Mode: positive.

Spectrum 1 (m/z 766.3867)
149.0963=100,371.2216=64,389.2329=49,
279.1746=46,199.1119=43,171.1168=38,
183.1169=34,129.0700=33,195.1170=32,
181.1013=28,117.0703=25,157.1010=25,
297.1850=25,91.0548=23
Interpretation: Low-mass fragments fit 149.0963 C10H13O+, 129.0700 C10H9+, 117.0703 C9H9+, 91.0548 C7H7+. Commonly read as 91.0548 (benzyl or tropylium), though other structures fit. Formula: undetermined. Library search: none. RT = 218 s

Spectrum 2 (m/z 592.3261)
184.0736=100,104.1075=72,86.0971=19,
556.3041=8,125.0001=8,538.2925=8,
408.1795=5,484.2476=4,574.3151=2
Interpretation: Likely formula C28H50NO10P ([M+H]+, ion C28H51NO10P+). Another ion of the same compound would help confirm this. Estimated probability 0.82. RT = 226 s.
Peaks:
- m/z 86.0971 C5H12N+
- m/z 104.1075 C5H14NO+
- m/z 125.0001 C2H6O4P+
- m/z 184.0736 C5H15NO4P+
- m/z 408.1795 C17H31NO8P+ (loss of C11H20O2)
- m/z 556.3041 C28H47NO8P+ (loss of 2 H2O)

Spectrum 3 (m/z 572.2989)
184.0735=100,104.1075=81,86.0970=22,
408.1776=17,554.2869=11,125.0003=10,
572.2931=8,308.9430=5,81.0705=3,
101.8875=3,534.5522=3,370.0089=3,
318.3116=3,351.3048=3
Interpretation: Low-mass fragments fit 104.1075 C5H14NO+, 86.0970 C5H12N+. Commonly read as 104.1075 (choline), though other structures fit. Formula: undetermined. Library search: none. RT = 223 s

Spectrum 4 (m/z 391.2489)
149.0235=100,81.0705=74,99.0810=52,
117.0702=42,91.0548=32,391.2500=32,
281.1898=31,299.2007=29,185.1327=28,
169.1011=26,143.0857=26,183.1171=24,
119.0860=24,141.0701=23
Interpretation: Best ion formula, uncertain: C23H35O5+. Estimated probability 0.70. RT = 237 s.
Peaks:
- m/z 81.0705 C6H9+
- m/z 91.0548 C7H7+
- m/z 99.0810 C6H11O+
- m/z 117.0702 C9H9+
- m/z 119.0860 C9H11+
- m/z 141.0701 C11H9+
- m/z 143.0857 C11H11+
- m/z 149.0235 C8H5O3+
- m/z 169.1011 C13H13+
- m/z 183.1171 C14H15+
- m/z 185.1327 C14H17+
- m/z 299.2007 C20H27O2+ (loss of C3H8O3)
- m/z 391.2500 precursor

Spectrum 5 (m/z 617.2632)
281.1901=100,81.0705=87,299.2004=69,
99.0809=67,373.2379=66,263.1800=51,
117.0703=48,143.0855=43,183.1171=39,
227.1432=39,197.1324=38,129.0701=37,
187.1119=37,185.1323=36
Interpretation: Low-mass fragments fit 129.0701 C10H9+, 117.0703 C9H9+, 99.0809 C6H11O+, 81.0705 C6H9+. Formula: undetermined. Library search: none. RT = 240 s

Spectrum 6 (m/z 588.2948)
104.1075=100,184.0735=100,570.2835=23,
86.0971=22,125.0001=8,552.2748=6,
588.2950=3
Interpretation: Best ion formula, uncertain: C28H47NO10P+. Estimated probability 0.50. RT = 221 s.
Peaks:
- m/z 86.0971 C5H12N+
- m/z 104.1075 C5H14NO+
- m/z 125.0001 C2H6O4P+
- m/z 184.0735 C5H15NO4P+
- m/z 552.2748 C28H43NO8P+ (loss of 2 H2O)
- m/z 570.2835 C28H45NO9P+ (loss of H2O)
- m/z 588.2950 precursor

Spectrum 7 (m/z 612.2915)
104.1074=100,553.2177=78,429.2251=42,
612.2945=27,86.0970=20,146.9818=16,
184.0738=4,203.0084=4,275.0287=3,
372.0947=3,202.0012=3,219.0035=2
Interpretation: Best ion formula, uncertain: C28H48NNaO10P+. Estimated probability 0.66. RT = 220 s.
Peaks:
- m/z 86.0970 C5H12N+
- m/z 104.1074 C5H14NO+
- m/z 146.9818 C2H5NaO4P+
- m/z 553.2177 C25H39NaO10P+ (loss of C3H9N)
- m/z 612.2945 precursor

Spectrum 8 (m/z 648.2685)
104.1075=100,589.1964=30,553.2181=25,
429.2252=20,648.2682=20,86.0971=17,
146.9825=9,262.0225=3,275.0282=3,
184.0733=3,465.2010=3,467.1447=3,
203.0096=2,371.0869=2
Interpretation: Precursor loses C3H9N to 589.1964. Low-mass fragments fit 104.1075 C5H14NO+, 86.0971 C5H12N+. Commonly read as 104.1075 (choline), though other structures fit. Formula: undetermined. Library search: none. RT = 226 s

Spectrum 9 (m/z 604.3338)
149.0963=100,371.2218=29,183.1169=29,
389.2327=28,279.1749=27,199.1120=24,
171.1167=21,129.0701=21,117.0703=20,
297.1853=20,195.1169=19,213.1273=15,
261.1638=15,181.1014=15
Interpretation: Low-mass fragments fit 149.0963 C10H13O+, 129.0701 C10H9+, 117.0703 C9H9+. Formula: undetermined. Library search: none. RT = 227 s

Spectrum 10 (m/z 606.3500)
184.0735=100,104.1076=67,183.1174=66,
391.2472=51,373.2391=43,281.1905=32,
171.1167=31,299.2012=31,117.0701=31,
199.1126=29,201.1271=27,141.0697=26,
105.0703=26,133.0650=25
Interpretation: Low-mass fragments fit 117.0701 C9H9+, 105.0703 C8H9+, 104.1076 C5H14NO+. Commonly read as 104.1076 (choline), though other structures fit. Formula: undetermined. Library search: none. RT = 234 s

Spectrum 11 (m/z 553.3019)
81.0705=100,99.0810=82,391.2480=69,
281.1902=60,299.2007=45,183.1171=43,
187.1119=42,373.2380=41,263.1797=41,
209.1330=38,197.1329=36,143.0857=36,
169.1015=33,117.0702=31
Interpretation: Best ion formula, uncertain: C29H45O10+. A better scan would help confirm this. Estimated probability 0.67. RT = 223 s.
Peaks:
- m/z 81.0705 C6H9+
- m/z 99.0810 C6H11O+
- m/z 117.0702 C9H9+
- m/z 143.0857 C11H11+
- m/z 169.1015 C13H13+
- m/z 183.1171 C14H15+
- m/z 187.1119 C13H15O+
- m/z 197.1329 C15H17+
- m/z 209.1330 C16H17+
- m/z 263.1797 C20H23+
- m/z 281.1902 C20H25O+
- m/z 299.2007 C20H27O2+
- m/z 373.2380 C23H33O4+ (loss of C6H12O6)

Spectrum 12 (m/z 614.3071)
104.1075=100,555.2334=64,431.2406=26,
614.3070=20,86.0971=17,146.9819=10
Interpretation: Tentatively 2-(prostaglandin H2)-glycero-3-phosphocholine, CCCCCC(O)C=CC1C2CC(OO2)C1CC=CCCCC(=O)OC(CO)COP(=O)([O-])OCC[N+](C)(C)C or a related isomer (C28H50NO10P, [M+Na]+). Likely class: Fatty Acyls. Estimated probability 0.50. RT = 216 s.
Ranked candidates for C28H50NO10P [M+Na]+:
- 2-(prostaglandin H2)-glycero-3-phosphocholine, CCCCCC(O)C=CC1C2CC(OO2)C1CC=CCCCC(=O)OC(CO)COP(=O)([O-])OCC[N+](C)(C)C (0.36)
- 2-(prostaglandin E2)-glycero-3-phosphocholine, CCCCCC(O)C=CC1C(O)CC(=O)C1CC=CCCCC(=O)OC(CO)COP(=O)([O-])OCC[N+](C)(C)C (0.22)
- other (0.42)
Peaks:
- m/z 86.0971 C5H12N+
- m/z 104.1075 C5H14NO+
- m/z 146.9819 C2H5NaO4P+
- m/z 431.2406 C23H36NaO6+ (loss of C5H14NO4P)
- m/z 555.2334 C25H41NaO10P+ (loss of C3H9N)
- m/z 614.3070 precursor

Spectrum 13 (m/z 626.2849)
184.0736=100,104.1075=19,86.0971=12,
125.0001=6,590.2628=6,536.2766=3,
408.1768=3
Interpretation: Low-mass fragments fit 104.1075 C5H14NO+, 86.0971 C5H12N+. Commonly read as 104.1075 (choline), though other structures fit. Formula: undetermined. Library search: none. RT = 228 s

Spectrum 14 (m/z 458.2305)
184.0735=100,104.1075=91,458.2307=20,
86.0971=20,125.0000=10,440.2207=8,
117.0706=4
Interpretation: Ranked ion formulas (unconfirmed): C22H37NO7P+, score 0.86; C27H33NNaO4+, score 0.12. The first would be C22H36NO7P as [M+H]+. Assuming C22H37NO7P+: assigned ions: 440.2207 C22H35NO6P+, 184.0735 C5H15NO4P+, 125.0000 C2H6O4P+, 104.1075 C5H14NO+, 86.0971 C5H12N+. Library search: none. RT = 217 s

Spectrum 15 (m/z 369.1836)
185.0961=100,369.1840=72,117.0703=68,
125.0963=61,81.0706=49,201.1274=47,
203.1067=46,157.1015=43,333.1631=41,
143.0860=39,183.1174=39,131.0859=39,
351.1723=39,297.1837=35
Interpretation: Possibly a dimer of the ion at 185.0961. Precursor loses 2 H2O to 333.1631. Low-mass fragments fit 157.1015 C12H13+, 143.0860 C11H11+, 131.0859 C10H11+, 125.0963 C8H13O+, 117.0703 C9H9+, 81.0706 C6H9+. Formula: undetermined. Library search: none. RT = 238 s

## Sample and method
Species: Stachytarpheta cayennensis
Instrument: Q Exactive
Extract: methanol-water (4:1)
Method: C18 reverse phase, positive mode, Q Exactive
Latitude and longitude as deposited: 21.64 N, 158.07 W
Material: plant
Data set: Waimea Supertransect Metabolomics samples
